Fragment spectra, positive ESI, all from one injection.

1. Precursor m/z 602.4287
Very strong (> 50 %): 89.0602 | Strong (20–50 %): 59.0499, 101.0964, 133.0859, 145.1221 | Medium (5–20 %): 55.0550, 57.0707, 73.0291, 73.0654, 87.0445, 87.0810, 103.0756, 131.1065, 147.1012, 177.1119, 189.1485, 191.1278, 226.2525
Low-mass fragments fit 103.0756 C5H11O2+, 101.0964 C6H13O+, 89.0602 C4H9O2+, 87.0810 C5H11O+, 87.0445 C4H7O2+, 73.0654 C4H9O+, 73.0291 C3H5O2+. Often a marker: 89.0602 (polyethylene glycol unit); isomers are possible. Eluted at 2.1 min.

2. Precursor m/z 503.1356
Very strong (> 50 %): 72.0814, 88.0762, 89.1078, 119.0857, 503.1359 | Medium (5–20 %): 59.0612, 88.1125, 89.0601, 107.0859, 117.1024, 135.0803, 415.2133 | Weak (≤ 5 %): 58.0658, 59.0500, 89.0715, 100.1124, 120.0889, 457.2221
Ranked ion formulas (unconfirmed): C16H27N2O16+ 0.68. Under C16H27N2O16+: assigned ions: 135.0803 C9H11O+, 119.0857 C9H11+, 117.1024 C5H13N2O+, 107.0859 C8H11+, 100.1124 C6H14N+, 89.1078 C4H13N2+, 89.0715 C3H9N2O+, 89.0601 C4H9O2+, 88.1125 C5H14N+, 88.0762 C4H10NO+, 72.0814 C4H10N+, 59.0612 C2H7N2+. Eluted at 2.2 min.

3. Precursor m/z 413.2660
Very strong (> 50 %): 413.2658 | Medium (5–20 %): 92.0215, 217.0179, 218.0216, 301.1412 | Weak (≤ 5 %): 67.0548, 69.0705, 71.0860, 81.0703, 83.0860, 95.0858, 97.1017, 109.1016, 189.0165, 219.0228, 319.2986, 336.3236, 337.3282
Tentatively Diisooctyl phthalate, CC(C)CCCCCOC(=O)c1ccccc1C(=O)OCCCCCC(C)C or a related isomer (C24H38O4, [M+Na]+). A better scan would help confirm this. Estimated probability 0.51. Eluted at 7.5 min.
Peak formulas, by exact mass: 413.2658 C24H38NaO4+ precursor | 301.1412 C16H22NaO4+ | 189.0165 C8H6NaO4+ | 109.1016 C8H13+ | 97.1017 C7H13+ | 95.0858 C7H11+ | 83.0860 C6H11+ | 81.0703 C6H9+ | 71.0860 C5H11+ | 69.0705 C5H9+ | 67.0548 C5H7+
Chance of each structure for C24H38O4 [M+Na]+: Dioctyl Phthalate, CCCCCCCCOC(=O)c1ccccc1C(=O)OCCCCCCCC, p=30% | Diisooctyl phthalate, CC(C)CCCCCOC(=O)c1ccccc1C(=O)OCCCCCC(C)C, p=14% | CCCCCCC(C)OC(=O)c1ccccc1C(=O)OC(C)CCCCCC, p=5% | not listed, p=51%

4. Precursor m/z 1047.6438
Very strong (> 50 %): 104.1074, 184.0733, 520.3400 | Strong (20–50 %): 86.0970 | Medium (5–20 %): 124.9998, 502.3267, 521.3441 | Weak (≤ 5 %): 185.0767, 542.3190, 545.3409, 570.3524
Low-mass fragments fit 104.1074 C5H14NO+, 86.0970 C5H12N+. Often a marker: 104.1074 (choline); isomers are possible. Eluted at 3.3 min.

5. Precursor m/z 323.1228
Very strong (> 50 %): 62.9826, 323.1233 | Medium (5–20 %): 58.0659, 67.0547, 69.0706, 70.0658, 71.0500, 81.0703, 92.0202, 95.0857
Low-mass fragments fit 95.0857 C7H11+, 81.0703 C6H9+, 70.0658 C4H8N+, 69.0706 C5H9+, 67.0547 C5H7+. Eluted at 6.9 min.

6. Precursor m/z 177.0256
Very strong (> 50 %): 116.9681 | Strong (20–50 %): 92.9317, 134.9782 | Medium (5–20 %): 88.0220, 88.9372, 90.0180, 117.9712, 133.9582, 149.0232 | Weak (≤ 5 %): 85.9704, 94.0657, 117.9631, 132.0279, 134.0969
Likely inorganic or metal-containing ion. Estimated probability 0.80. Eluted at 0.7 min.

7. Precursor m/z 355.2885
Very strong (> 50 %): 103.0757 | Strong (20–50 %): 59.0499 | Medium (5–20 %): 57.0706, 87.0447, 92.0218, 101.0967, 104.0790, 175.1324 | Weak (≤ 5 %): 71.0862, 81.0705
Likely formula C17H36O6 ([M+NH4]+, ion C17H40NO6+). The selected precursor is its M+1 isotope peak. Estimated probability 0.85. Eluted at 6.0 min.

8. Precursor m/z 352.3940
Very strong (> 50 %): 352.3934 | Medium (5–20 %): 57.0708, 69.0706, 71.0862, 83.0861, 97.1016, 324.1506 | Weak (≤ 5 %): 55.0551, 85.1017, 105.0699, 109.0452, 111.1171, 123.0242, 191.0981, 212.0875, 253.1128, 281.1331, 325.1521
Tentative composition C24H50N+. Estimated probability 0.61. Eluted at 5.8 min.
Peak formulas, by exact mass: 352.3934 C24H50N+ precursor | 111.1171 C8H15+ | 97.1016 C7H13+ | 85.1017 C6H13+ | 83.0861 C6H11+ | 71.0862 C5H11+ | 69.0706 C5H9+ | 57.0708 C4H9+ | 55.0551 C4H7+

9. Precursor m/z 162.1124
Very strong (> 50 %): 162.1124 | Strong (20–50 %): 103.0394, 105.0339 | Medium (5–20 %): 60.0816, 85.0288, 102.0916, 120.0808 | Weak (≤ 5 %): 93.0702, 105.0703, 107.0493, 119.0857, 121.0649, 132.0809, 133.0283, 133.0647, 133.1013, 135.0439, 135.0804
Ion formula C7H16NO3+; adduct and structure open. Eluted at 1.8 min.

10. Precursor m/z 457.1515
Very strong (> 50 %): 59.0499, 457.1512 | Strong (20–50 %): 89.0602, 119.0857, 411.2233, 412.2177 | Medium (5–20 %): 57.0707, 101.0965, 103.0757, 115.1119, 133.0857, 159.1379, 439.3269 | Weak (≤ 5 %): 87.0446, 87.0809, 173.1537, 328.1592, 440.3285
Likely formula C19H32O7P2 ([M+Na]+, ion C19H32NaO7P2+). Another ion of the same compound would help confirm this. Estimated probability 0.72. Eluted at 2.2 min.
Peak formulas, by exact mass: 457.1512 C19H32NaO7P2+ precursor | 173.1537 C10H21O2+ | 159.1379 C9H19O2+ | 133.0857 C6H13O3+ | 119.0857 C9H11+ | 115.1119 C7H15O+ | 103.0757 C5H11O2+ | 101.0965 C6H13O+ | 89.0602 C4H9O2+ | 87.0809 C5H11O+ | 87.0446 C4H7O2+ | 59.0499 C3H7O+ | 57.0707 C4H9+

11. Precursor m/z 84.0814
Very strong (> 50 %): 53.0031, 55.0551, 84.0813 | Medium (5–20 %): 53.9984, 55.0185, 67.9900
Tentative composition C5H10N+. Eluted at 4.2 min.

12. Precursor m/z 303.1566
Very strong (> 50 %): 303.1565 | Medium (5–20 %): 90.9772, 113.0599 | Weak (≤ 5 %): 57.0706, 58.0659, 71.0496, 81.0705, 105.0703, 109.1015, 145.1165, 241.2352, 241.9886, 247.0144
Tentative composition C16H24NaO4+. Eluted at 2.3 min.

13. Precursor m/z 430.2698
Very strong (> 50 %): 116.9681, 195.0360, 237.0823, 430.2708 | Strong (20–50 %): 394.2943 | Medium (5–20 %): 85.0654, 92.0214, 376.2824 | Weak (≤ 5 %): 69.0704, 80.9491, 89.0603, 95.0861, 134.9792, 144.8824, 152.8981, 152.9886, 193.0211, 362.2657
Losses from the precursor: HCl to 394.2943. Low-mass fragments fit 85.0654 C5H9O+. Eluted at 4.6 min.

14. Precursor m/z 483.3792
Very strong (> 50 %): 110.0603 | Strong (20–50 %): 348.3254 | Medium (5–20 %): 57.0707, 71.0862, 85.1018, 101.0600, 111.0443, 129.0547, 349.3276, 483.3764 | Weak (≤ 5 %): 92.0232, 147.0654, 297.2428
Tentative composition C27H51N2O5+. Estimated probability 0.55. Eluted at 8.5 min.
Peak formulas, by exact mass: 483.3764 C27H51N2O5+ precursor | 129.0547 C6H9O3+ | 111.0443 C6H7O2+ | 110.0603 C6H8NO+ | 101.0600 C5H9O2+ | 85.1018 C6H13+ | 71.0862 C5H11+ | 57.0707 C4H9+

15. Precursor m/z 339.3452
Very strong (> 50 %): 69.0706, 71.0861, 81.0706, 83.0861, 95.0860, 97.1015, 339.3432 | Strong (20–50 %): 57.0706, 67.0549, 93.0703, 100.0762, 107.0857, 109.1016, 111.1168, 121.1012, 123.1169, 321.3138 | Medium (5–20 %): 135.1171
A weak lead: FA 22:1 amide, C22H43NO, [M+H]+. The selected precursor is its M+1 isotope peak. Estimated probability 0.84. Eluted at 6.4 min.

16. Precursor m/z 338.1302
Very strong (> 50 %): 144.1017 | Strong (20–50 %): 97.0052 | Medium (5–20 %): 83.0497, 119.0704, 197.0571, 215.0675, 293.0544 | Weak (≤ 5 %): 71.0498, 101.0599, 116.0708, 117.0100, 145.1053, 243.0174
Low-mass fragments fit 119.0704 C5H11O3+, 83.0497 C5H7O+. Eluted at 1.6 min.

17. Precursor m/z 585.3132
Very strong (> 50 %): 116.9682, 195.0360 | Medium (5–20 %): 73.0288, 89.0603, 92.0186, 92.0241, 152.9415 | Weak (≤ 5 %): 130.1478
Low-mass fragments fit 92.0241 C4H2N3+, 89.0603 C4H9O2+, 73.0288 C3H5O2+. Eluted at 1.5 min.

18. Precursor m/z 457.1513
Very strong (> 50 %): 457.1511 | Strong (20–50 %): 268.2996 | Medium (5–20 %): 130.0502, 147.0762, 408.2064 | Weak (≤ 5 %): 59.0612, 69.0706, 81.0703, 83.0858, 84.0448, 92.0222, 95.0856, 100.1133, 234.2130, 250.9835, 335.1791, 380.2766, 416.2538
Tentative composition C19H32NaO7P2+. Another ion of the same compound would help confirm this. Eluted at 4.6 min.

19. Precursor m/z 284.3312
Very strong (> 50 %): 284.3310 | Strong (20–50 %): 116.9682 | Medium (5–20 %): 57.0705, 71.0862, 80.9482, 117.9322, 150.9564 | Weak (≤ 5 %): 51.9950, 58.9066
Low-mass fragments fit 71.0862 C5H11+, 57.0705 C4H9+. Eluted at 1.2 min.

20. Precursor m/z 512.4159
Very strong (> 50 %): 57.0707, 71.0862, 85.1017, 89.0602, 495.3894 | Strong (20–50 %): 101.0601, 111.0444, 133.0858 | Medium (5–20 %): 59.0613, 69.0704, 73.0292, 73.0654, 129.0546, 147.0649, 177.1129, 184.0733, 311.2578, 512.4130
Tentatively Dodecylheptaglycol, CCCCCCCCCCCCOCCOCCOCCOCCOCCOCCOCCO or a related isomer (C26H54O8, [M+NH4]+). Estimated probability 0.50. Eluted at 2.8 min.
Peak formulas, by exact mass: 512.4130 C26H58NO8+ precursor | 495.3894 C26H55O8+ loss of NH3 | 177.1129 C8H17O4+ | 147.0649 C6H11O4+ | 133.0858 C6H13O3+ | 129.0546 C6H9O3+ | 111.0444 C6H7O2+ | 101.0601 C5H9O2+ | 89.0602 C4H9O2+ | 85.1017 C6H13+ | 73.0654 C4H9O+ | 73.0292 C3H5O2+ | 71.0862 C5H11+ | 69.0704 C5H9+ | 57.0707 C4H9+
Chance of each structure for C26H54O8 [M+NH4]+: Dodecylheptaglycol, CCCCCCCCCCCCOCCOCCOCCOCCOCCOCCOCCO, p=50% | not listed, p=50%

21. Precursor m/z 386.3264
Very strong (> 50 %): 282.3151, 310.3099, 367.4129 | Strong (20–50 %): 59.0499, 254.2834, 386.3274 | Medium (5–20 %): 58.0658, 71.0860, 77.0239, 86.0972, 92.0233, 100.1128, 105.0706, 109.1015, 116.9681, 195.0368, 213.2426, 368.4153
Tentative composition C22H44NO4+. Eluted at 6.6 min.

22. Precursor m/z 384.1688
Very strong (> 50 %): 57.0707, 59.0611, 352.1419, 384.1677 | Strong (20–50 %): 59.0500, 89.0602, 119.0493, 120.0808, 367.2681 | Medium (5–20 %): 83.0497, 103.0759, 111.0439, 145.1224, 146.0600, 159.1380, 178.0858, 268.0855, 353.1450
Low-mass fragments fit 159.1380 C9H19O2+, 145.1224 C8H17O2+, 120.0808 C8H10N+, 103.0759 C5H11O2+, 89.0602 C4H9O2+, 83.0497 C5H7O+, 59.0611 C2H7N2+. Often a marker: 120.0808 (phenylalanine immonium), 89.0602 (polyethylene glycol unit); isomers are possible. Eluted at 2.1 min.

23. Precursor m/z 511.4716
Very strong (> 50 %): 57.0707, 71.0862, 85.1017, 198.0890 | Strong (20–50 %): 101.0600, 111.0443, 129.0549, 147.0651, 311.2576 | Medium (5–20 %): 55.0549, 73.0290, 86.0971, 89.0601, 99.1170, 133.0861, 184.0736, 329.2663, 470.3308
Low-mass fragments fit 133.0861 C6H13O3+, 129.0549 C6H9O3+, 111.0443 C6H7O2+, 101.0600 C5H9O2+, 99.1170 C7H15+, 89.0601 C4H9O2+, 86.0971 C5H12N+, 85.1017 C6H13+, 73.0290 C3H5O2+, 71.0862 C5H11+, 55.0549 C4H7+. Often a marker: 89.0601 (polyethylene glycol unit); isomers are possible. Eluted at 3.8 min.

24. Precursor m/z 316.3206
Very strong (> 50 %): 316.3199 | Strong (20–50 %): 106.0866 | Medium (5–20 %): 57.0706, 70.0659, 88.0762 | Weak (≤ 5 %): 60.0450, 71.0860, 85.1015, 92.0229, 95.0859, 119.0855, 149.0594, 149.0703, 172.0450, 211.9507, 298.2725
Ranked ion formulas (unconfirmed): C19H42NO2+ 0.89. Under C19H42NO2+: assigned ions: 106.0866 C4H12NO2+, 88.0762 C4H10NO+, 85.1015 C6H13+, 71.0860 C5H11+, 70.0659 C4H8N+, 60.0450 C2H6NO+, 57.0706 C4H9+. Eluted at 3.1 min.

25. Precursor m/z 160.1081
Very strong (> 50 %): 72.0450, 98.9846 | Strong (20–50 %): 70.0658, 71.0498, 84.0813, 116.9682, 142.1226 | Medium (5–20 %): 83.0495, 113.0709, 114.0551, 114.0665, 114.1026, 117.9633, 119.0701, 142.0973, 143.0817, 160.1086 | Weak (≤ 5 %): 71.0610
Ion formula C6H14N3O2+; adduct and structure open. Estimated probability 0.99. Eluted at 1.5 min.
Peak formulas, by exact mass: 160.1086 C6H14N3O2+ precursor | 143.0817 C6H11N2O2+ loss of NH3 | 142.0973 C6H12N3O+ loss of H2O | 114.1026 C5H12N3+ loss of CH2O2 | 114.0665 C4H8N3O+ loss of C2H6O | 114.0551 C5H8NO2+ loss of CH6N2 | 113.0709 C5H9N2O+ loss of CH5NO | 84.0813 C5H10N+ loss of CH4N2O2 | 83.0495 C5H7O+ loss of CH7N3O | 72.0450 C3H6NO+ loss of C3H8N2O | 71.0498 C4H7O+ loss of C2H7N3O | 70.0658 C4H8N+ loss of C2H6N2O2

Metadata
Source: Homo sapiens
Instrument: Q-Exactive MS
Study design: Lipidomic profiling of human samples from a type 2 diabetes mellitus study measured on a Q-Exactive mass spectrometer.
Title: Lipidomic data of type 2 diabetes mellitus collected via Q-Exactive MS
Tags: metabolomics
Repository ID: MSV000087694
